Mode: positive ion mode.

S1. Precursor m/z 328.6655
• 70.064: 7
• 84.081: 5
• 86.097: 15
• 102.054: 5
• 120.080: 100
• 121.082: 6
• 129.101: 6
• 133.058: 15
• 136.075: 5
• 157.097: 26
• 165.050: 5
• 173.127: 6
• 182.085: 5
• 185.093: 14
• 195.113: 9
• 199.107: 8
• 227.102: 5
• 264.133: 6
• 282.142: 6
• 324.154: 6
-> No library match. No confident formula. Fragments with one fitting formula: 102.054 C4H8NO2+, 86.097 C5H12N+, 70.064 C4H8N+. Retention time: 2.3 min.

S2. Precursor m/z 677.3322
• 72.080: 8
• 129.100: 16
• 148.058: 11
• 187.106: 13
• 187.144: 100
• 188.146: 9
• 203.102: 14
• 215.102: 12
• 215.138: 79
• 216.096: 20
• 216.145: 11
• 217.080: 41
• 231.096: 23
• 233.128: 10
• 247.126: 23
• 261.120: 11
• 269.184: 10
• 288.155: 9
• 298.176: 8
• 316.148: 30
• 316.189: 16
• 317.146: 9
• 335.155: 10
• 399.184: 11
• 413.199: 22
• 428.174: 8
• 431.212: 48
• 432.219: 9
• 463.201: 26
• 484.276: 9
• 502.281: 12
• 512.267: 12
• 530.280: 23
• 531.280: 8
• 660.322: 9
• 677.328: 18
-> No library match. No confident formula. Fragments with one fitting formula: 72.080 C4H10N+. Retention time: 2.7 min.

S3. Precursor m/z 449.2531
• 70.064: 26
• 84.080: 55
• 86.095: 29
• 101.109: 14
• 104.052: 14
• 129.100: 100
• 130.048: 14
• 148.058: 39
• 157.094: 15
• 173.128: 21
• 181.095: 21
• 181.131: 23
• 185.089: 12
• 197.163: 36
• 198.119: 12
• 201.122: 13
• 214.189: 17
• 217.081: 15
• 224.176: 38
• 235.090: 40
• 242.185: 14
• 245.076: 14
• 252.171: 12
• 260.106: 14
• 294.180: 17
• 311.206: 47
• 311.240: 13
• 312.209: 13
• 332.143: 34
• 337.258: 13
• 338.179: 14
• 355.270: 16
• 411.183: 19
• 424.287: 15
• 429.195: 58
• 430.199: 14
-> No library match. No confident formula. Fragments with one fitting formula: 86.095 C5H12N+, 84.080 C5H10N+, 70.064 C4H8N+. Retention time: 2.8 min.

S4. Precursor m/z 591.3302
• 70.066: 7 = C4H8N+
• 86.096: 5 = C5H12N+
• 115.085: 8
• 136.073: 4
• 157.133: 12 = C8H17N2O+
• 161.089: 9
• 171.073: 8
• 173.093: 9
• 182.079: 7 = C9H12NO3+
• 185.125: 4
• 189.084: 12
• 198.123: 31 = C9H16N3O2+
• 199.125: 5
• 226.116: 80 = C10H16N3O3+
• 227.118: 11
• 233.148: 10
• 243.129: 5 = C6H19N4O6+
• 244.134: 4 = C15H18NO2+
• 247.108: 8
• 270.143: 27 = C12H20N3O4+
• 271.145: 5
• 286.175: 5
• 288.155: 11
• 292.127: 24 = C14H18N3O4+
• 293.112: 20
• 294.111: 6 = C18H16NO3+
• 310.138: 21 = C14H20N3O5+
• 359.198: 6
• 390.160: 21 = C14H24N5O8+
• 391.169: 5 = C16H27N2O9+
• 407.190: 100
• 408.191: 28
• 573.324: 4 = C25H45N6O9+
-> Ion C25H47N6O10+, likely [M+H]+ of C25H46N6O10; structure open. A better scan would help confirm this. Retention time: 2.9 min.

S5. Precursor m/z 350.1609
• 86.005: 10 = C3H4NS+
• 86.989: 7 = C3H3OS+
• 91.053: 7 = C7H7+
• 97.010: 13 = C5H5S+
• 104.998: 6
• 107.085: 8 = C8H11+
• 110.070: 5
• 117.068: 8 = C9H9+
• 120.079: 6 = C8H10N+
• 129.101: 9
• 130.062: 5
• 132.010: 45 = C4H6NO2S+
• 135.079: 7 = C9H11O+
• 137.095: 13 = C9H13O+
• 141.072: 7 = C8H13S+
• 150.126: 6 = C10H16N+
• 151.056: 13 = C9H11S+
• 154.122: 44 = C9H16NO+
• 167.088: 6 = C10H15S+
• 169.071: 9 = C5H13O6+
• 172.133: 11 = C9H18NO2+
• 184.118: 7
• 195.081: 13
• 198.146: 10 = C11H20NO2+
• 212.109: 100 = C11H18NOS+
• 213.110: 15
• 228.157: 5 = C12H22NO3+
• 230.118: 28
• 231.121: 6
• 254.173: 7 = C14H24NO3+
• 255.109: 6
• 258.115: 26 = C12H20NO3S+
• 276.126: 8 = C12H22NO4S+
• 304.158: 8 = C14H26NO4S+
• 332.152: 12 = C15H26NO5S+
• 350.162: 15 = C15H28NO6S+ (precursor)
-> Ion C15H28NO6S+, likely [M+H]+ of C15H27NO6S; structure open. Retention time: 3.0 min.
Possible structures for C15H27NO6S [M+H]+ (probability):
  O=C(CCCCCCCC1NC(C(=O)O)CS1)OCC(O)CO (in silico): 0.21
  not listed: 0.79

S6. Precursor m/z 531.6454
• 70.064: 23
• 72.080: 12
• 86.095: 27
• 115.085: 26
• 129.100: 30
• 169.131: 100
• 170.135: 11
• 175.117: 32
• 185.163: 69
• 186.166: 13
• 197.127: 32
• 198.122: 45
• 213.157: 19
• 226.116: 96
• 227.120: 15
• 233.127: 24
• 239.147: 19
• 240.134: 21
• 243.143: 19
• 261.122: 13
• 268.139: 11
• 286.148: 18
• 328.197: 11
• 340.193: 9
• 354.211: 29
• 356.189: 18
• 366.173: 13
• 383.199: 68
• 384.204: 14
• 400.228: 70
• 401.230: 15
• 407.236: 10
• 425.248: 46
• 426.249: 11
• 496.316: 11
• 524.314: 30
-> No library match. No confident formula. Fragments with one fitting formula: 115.085 C5H11N2O+, 86.095 C5H12N+, 72.080 C4H10N+, 70.064 C4H8N+. Retention time: 3.2 min.

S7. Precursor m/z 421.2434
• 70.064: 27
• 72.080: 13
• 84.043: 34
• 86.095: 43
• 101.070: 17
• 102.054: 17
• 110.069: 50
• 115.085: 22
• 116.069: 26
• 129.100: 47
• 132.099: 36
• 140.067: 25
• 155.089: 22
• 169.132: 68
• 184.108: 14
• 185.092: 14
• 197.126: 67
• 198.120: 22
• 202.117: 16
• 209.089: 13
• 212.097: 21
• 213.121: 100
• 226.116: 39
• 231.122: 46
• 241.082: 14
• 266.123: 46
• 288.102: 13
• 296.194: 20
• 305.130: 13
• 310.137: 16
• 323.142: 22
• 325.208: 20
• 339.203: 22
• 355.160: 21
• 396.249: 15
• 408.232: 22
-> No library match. No confident formula. Fragments with one fitting formula: 116.069 C5H10NO2+, 115.085 C5H11N2O+, 102.054 C4H8NO2+, 101.070 C4H9N2O+, 86.095 C5H12N+, 72.080 C4H10N+, 70.064 C4H8N+. Retention time: 3.2 min.

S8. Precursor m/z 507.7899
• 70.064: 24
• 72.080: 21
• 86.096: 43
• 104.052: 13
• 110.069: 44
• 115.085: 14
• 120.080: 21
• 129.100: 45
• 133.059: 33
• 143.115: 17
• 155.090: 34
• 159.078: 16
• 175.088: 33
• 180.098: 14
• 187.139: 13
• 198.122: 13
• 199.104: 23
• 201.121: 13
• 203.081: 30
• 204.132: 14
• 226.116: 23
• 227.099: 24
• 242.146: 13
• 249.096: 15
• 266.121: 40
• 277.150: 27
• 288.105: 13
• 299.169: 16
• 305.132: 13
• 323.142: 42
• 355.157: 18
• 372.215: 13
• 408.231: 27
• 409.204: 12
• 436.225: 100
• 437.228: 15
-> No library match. No confident formula. Fragments with one fitting formula: 115.085 C5H11N2O+, 86.096 C5H12N+, 72.080 C4H10N+, 70.064 C4H8N+. Retention time: 3.3 min.

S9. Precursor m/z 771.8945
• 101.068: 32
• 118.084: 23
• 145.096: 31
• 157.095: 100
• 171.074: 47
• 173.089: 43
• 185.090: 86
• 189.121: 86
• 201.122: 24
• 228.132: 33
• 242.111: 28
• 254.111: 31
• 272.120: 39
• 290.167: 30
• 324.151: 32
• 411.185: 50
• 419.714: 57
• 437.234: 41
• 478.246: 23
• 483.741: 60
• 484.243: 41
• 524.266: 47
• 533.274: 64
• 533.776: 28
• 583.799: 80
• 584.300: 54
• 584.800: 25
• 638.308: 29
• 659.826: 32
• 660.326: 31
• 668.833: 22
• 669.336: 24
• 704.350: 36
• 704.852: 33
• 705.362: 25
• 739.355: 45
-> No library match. No confident formula. Fragments with one fitting formula: 118.084 C5H12NO2+, 101.068 C4H9N2O+. Retention time: 3.4 min.

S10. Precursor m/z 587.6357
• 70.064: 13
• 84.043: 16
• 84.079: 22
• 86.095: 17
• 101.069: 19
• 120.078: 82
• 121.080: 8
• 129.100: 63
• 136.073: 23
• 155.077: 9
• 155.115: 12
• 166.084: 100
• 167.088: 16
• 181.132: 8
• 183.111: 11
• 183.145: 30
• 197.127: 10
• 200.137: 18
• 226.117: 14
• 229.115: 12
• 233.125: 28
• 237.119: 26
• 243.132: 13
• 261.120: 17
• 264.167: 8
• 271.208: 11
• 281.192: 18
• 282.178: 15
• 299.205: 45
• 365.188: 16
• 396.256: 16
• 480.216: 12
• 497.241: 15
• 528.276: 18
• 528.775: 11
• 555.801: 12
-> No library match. No confident formula. Fragments with one fitting formula: 101.069 C4H9N2O+, 86.095 C5H12N+, 84.079 C5H10N+, 70.064 C4H8N+. Retention time: 3.5 min.

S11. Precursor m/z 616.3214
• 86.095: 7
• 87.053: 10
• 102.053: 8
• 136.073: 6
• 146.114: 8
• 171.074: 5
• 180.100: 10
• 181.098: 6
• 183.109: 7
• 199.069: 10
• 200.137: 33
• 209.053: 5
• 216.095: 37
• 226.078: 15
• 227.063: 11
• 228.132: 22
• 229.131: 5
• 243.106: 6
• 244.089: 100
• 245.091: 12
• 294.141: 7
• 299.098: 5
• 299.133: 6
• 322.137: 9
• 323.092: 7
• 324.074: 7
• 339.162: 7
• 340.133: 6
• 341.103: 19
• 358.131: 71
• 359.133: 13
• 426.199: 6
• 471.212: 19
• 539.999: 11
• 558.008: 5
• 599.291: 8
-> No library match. Tentative formulas, best first: C32H46N3O9+ (93% of fragment height). Fragments with one fitting formula: 102.053 C4H8NO2+, 87.053 C3H7N2O+, 86.095 C5H12N+. Retention time: 3.6 min.

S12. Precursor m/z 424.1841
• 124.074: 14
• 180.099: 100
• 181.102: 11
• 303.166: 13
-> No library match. Tentative formulas, best first: C16H31N3O8P+ (100% of fragment height). Retention time: 3.6 min.

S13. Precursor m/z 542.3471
• 70.065: 5 = C4H8N+
• 86.095: 7 = C5H12N+
• 136.073: 6
• 159.089: 34 = C10H11N2+
• 170.057: 17
• 173.127: 5 = C8H17N2O2+
• 183.146: 6
• 187.142: 9 = C9H19N2O2+
• 197.125: 22
• 204.110: 11
• 211.142: 4 = C11H19N2O2+
• 215.134: 10
• 226.116: 6 = C10H16N3O3+
• 229.151: 100 = C11H21N2O3+
• 230.154: 12
• 287.147: 5
• 296.189: 6 = C10H26N5O5+
• 298.115: 14
• 315.140: 21 = C15H23O7+
• 328.217: 5
• 340.157: 13 = C14H22N5O5+
• 427.249: 6 = C20H35N4O6+
• 453.240: 4
-> Ion C26H48N5O7+, likely [M+H]+ of C26H47N5O7; structure open. A better scan would help confirm this. Retention time: 3.7 min.

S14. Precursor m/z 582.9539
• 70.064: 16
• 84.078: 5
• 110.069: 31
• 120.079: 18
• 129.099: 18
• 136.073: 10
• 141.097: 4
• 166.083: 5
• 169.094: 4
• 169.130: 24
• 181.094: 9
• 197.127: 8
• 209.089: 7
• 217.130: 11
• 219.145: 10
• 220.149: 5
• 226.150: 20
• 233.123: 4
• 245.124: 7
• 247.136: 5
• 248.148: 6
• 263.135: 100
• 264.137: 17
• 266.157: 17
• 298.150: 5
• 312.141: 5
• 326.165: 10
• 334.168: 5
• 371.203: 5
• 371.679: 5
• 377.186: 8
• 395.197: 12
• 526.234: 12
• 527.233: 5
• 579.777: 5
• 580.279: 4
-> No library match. No confident formula. Fragments with one fitting formula: 84.078 C5H10N+, 70.064 C4H8N+. Retention time: 3.8 min.

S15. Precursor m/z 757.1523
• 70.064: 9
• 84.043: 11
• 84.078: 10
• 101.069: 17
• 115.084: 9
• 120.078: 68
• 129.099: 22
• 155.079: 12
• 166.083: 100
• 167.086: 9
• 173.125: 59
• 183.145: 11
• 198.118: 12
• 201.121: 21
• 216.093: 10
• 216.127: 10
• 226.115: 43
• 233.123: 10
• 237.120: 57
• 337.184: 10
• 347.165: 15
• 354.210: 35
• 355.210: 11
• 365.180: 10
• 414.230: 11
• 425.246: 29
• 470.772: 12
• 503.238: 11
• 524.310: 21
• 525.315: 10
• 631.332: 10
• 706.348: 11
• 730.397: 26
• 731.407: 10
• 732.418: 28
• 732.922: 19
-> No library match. No confident formula. Fragments with one fitting formula: 115.084 C5H11N2O+, 101.069 C4H9N2O+, 70.064 C4H8N+. Retention time: 3.8 min.

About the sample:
Organism: Mus musculus
Acquired on: impact
Run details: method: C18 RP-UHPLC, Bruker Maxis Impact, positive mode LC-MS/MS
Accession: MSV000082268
